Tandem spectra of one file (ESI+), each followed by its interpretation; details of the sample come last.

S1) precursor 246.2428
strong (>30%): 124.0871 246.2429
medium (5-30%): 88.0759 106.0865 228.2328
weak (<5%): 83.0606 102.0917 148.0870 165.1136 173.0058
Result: The ion is C14H32NO2+. Elutes at 437 s.

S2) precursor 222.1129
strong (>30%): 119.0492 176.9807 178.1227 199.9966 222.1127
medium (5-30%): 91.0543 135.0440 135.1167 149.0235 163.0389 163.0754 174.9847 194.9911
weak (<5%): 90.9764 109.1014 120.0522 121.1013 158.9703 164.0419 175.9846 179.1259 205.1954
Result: Tentative composition C12H16NO3+. This scan alone may not settle the call. Some main peaks are unassigned, so the spectrum may be mixed. Elutes at 438 s.

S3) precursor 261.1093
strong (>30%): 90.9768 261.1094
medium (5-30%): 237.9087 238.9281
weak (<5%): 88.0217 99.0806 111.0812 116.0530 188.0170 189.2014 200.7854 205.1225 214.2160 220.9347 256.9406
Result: Likely inorganic or metal-containing ion. Confidence 0.80. Elutes at 438 s.

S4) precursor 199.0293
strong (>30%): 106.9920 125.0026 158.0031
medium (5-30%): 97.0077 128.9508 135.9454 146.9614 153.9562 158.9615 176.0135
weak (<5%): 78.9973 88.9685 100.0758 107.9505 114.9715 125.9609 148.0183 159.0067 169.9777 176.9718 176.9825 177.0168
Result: Likely inorganic or metal-containing ion. This scan alone may not settle the call. Confidence 0.78. Elutes at 439 s.

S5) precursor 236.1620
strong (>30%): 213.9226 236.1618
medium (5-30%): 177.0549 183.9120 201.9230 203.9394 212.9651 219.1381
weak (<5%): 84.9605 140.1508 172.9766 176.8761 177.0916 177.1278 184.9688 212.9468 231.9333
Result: Likely inorganic or metal-containing ion. This scan alone may not settle the call. Confidence 0.77. Elutes at 440 s.

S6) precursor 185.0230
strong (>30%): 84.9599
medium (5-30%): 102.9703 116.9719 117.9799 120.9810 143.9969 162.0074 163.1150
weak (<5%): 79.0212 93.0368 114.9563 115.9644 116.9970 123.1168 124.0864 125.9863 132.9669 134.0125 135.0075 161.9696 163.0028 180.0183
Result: Reads as calcium adduct ion (CaC5H9N2O3+). Confidence 0.93. Elutes at 441 s.

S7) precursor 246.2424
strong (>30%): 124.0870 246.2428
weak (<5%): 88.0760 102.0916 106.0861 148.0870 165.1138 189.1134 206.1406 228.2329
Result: The ion is C14H32NO2+. Elutes at 443 s.

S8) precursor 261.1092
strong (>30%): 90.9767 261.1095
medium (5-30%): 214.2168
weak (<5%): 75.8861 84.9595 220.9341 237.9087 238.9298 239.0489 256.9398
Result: Likely inorganic or metal-containing ion. Confidence 0.80. Elutes at 444 s.

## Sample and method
Source given for the study: environmental samples
Instrument: Q Exactive
Preparation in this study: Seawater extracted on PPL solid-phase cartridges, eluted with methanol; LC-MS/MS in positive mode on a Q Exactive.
Run details: method: positive mode; extract: PPL solid-phase extraction; material: seawater dissolved organic matter
Dataset: Marine DOM Hawaii K-Bay Survey
Tags: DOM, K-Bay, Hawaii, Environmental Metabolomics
